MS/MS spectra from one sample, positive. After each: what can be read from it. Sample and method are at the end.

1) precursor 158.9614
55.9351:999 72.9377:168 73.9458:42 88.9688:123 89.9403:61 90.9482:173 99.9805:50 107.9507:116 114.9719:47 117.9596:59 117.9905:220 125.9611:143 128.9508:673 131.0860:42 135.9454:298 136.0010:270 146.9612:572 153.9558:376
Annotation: Likely inorganic or metal-containing ion. It comes off at 1.4 min.

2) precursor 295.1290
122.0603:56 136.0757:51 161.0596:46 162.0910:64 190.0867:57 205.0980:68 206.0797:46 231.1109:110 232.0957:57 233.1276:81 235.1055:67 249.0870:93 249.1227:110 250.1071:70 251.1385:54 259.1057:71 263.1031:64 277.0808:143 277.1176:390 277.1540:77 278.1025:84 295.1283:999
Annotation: The ion is C14H19N2O5+. It comes off at 1.4 min.

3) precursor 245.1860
69.0705:98[C5H9+] 79.0549:44[C6H7+] 96.0813:105[C6H10N+] 100.1124:40[C6H14N+] 114.0916:999[C6H12NO+] 115.0757:43[C6H11O2+] 132.1020:241[C6H14NO2+] 227.1752:126[C12H23N2O2+ (H2O lost)] 228.1595:618[C12H22NO3+ (NH3 lost)] 245.1863:406[precursor]
Annotation: [M+H]+ of C12H24N2O3; best candidate, uncertain: N-(6-aminohexanoyl)-6-aminohexanoic acid, NCCCCCC(=O)NCCCCCC(=O)O. Likely class: Fatty Acyls. It comes off at 1.4 min.
Possible structures for C12H24N2O3 [M+H]+ (probability): 0.58 N-(6-aminohexanoyl)-6-aminohexanoic acid, NCCCCCC(=O)NCCCCCC(=O)O; 0.42 none of these

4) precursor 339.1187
74.0971:287[C4H12N+] 111.0442:128[C6H7O2+] 124.0760:170[C7H10NO+] 173.0596:158[C11H9O2+] 176.1067:135[C11H14NO+] 186.0918:134[C12H12NO+] 204.1017:164[C12H14NO2+] 206.0802:126 230.0816:136[C13H12NO3+] 231.1121:138 232.0971:247[C13H14NO3+] 247.1086:132[C13H15N2O3+ (C2H4O4 lost)] 249.1222:142 275.1014:348[C11H17NO7+•] 277.1180:138 293.1133:419[C14H17N2O5+ (CH2O2 lost)] 303.0959:191 303.1334:134 303.3247:134 321.1067:826 321.1461:344 339.1157:999[precursor]
Annotation: Tentative composition C15H19N2O7+. It comes off at 1.4 min.
Possible structures for C15H18N2O7 [M+H]+ (probability): 0.18 COc1cc(N2C(=O)NC(CCC(=O)O)C2=O)cc(OC)c1OC; 0.82 none of these

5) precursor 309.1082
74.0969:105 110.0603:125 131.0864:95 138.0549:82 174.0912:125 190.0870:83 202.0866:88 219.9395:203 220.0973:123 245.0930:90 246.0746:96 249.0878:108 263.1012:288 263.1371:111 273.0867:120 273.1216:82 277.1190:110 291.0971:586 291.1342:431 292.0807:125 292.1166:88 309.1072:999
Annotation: Ion C14H17N2O6+, likely [M+H]+ of C14H16N2O6; structure open. It comes off at 1.4 min.

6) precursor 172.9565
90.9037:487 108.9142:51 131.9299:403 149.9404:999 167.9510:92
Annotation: Likely inorganic or metal-containing ion. It comes off at 1.4 min.

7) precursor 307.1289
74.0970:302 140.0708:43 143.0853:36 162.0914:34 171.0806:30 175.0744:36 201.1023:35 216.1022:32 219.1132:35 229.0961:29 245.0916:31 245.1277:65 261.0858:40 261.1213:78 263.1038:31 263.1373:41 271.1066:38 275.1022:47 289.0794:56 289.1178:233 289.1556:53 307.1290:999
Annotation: Tentative composition C15H19N2O5+. It comes off at 1.4 min.

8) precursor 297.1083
74.0968:150[C4H12N+] 93.0702:126[C7H9+] 105.0706:115[C8H9+] 110.0603:121[C6H8NO+] 124.0760:416[C7H10NO+] 190.0863:131[C11H12NO2+] 219.0770:122[C11H11N2O3+ (C2H6O3 lost)] 233.0900:216 233.1305:123 234.0756:149 236.0918:145[C12H14NO4+ (CH3NO2 lost)] 237.1229:135 251.1014:275 251.1365:125 261.0890:116 261.1219:145 265.0822:175[C12H13N2O5+ (CH4O lost)] 265.1179:157 279.0964:620 279.1338:502 280.0821:169[C13H14NO6+ (NH3 lost)] 297.1066:999[precursor]
Annotation: Ion C13H17N2O6+, likely [M+H]+ of C13H16N2O6; structure open. It comes off at 1.4 min.

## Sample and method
Source given for the study: environmental samples
Mass spectrometer: Q Exactive
Method: LC-MS/MS positive mode, Q Exactive
Material: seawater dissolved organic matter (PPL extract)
Setting: shipboard incubation experiment
Dataset: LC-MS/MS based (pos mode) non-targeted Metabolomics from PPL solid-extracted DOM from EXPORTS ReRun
Tags: dom, EXPORTS, Marine Metabolomics
MassIVE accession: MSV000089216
